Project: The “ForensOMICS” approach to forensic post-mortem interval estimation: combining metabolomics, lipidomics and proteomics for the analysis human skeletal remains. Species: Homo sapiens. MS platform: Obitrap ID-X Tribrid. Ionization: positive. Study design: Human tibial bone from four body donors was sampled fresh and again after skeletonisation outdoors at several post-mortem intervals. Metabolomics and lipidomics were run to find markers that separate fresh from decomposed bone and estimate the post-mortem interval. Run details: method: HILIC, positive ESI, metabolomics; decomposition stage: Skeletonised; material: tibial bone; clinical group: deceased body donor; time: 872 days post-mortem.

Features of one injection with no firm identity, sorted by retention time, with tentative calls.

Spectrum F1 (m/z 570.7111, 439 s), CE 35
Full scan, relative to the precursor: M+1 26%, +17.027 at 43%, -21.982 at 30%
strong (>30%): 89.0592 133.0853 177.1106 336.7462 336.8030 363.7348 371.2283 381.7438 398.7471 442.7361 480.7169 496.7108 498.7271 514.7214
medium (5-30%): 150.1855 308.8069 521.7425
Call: Likely inorganic or metal-containing ion. Estimated probability 0.80.

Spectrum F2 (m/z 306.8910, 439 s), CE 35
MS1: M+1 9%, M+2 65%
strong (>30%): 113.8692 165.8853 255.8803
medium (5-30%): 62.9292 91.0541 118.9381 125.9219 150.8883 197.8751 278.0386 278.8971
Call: Likely inorganic or metal-containing ion. Estimated probability 0.80.

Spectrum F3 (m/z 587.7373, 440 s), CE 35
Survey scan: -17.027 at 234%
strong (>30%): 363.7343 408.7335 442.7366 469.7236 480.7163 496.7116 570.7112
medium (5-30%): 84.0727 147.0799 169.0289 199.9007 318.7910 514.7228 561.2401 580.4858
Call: Likely inorganic or metal-containing ion. Estimated probability 0.80.

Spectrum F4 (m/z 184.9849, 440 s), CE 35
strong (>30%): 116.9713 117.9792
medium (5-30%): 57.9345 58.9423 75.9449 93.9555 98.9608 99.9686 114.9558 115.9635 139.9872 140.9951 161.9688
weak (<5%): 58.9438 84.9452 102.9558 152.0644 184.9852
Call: Likely inorganic or metal-containing ion. Estimated probability 0.80.

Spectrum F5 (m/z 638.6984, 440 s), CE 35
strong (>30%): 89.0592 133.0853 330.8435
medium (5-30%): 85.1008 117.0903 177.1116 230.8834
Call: No confident formula. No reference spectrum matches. The spectrum may be mixed.

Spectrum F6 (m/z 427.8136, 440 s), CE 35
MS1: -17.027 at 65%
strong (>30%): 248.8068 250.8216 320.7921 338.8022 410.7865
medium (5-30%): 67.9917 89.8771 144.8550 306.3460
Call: Likely inorganic or metal-containing ion. Estimated probability 0.80.

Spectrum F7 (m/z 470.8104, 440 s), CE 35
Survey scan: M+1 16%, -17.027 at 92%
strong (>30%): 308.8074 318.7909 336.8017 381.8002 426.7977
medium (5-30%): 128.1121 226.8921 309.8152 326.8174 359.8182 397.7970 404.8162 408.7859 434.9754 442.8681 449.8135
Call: Likely inorganic or metal-containing ion. Estimated probability 0.80.

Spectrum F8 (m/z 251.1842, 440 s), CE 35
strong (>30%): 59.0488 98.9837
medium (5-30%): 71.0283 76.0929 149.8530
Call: Ion formula probably C12H27O5+. This scan alone may not settle the call. Some main peaks are unassigned, so the spectrum may be mixed.

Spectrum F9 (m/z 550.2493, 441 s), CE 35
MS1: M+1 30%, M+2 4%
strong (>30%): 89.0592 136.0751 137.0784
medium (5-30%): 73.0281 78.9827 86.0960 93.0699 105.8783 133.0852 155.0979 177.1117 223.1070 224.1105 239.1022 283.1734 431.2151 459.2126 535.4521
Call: Likely formula C25H35N5O9 ([M+H]+, ion C25H36N5O9+). Class: Polypeptides. This scan alone may not settle the call. Estimated probability 0.85.
Peak formulas, by exact mass: m/z 431.2151 C23H31N2O6+; m/z 283.1734 C12H27O7+; m/z 239.1022 C11H15N2O4+; m/z 223.1070 C11H15N2O3+; m/z 136.0751 C8H10NO+; m/z 133.0852 C6H13O3+; m/z 93.0699 C7H9+; m/z 89.0592 C4H9O2+; m/z 86.0960 C5H12N+; m/z 73.0281 C3H5O2+

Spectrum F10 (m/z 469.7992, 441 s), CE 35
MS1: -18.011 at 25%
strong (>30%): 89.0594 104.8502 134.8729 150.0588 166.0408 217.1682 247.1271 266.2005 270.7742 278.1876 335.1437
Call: Likely inorganic or metal-containing ion. This scan alone may not settle the call. Estimated probability 0.78.

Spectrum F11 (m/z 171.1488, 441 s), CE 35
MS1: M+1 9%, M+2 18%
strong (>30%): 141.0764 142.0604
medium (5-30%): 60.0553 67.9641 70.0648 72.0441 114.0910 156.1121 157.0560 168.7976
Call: Ion formula probably C9H19N2O+. Some main peaks are unassigned, so the spectrum may be mixed.

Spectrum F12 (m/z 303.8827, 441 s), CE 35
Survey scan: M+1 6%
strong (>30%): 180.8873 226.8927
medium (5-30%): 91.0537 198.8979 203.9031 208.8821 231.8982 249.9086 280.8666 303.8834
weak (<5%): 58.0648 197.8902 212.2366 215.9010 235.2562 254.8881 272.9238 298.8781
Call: Likely inorganic or metal-containing ion. Estimated probability 0.80.

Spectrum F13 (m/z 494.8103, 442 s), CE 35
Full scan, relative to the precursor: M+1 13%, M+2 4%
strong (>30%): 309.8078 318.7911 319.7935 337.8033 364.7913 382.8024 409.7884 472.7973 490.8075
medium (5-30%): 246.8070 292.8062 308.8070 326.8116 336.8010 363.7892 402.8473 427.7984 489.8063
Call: Likely inorganic or metal-containing ion. Estimated probability 0.80.

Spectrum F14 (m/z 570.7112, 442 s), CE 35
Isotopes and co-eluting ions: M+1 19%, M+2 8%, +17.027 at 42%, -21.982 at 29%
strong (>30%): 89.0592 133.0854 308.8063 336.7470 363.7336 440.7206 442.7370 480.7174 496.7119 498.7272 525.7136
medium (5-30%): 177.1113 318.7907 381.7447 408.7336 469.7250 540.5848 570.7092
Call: Likely inorganic or metal-containing ion. Estimated probability 0.80.

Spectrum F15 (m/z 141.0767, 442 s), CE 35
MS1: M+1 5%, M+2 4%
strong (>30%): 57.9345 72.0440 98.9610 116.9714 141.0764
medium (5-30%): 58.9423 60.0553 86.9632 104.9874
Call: Ion formula probably C5H9N4O+. Some main peaks are unassigned, so the spectrum may be mixed.
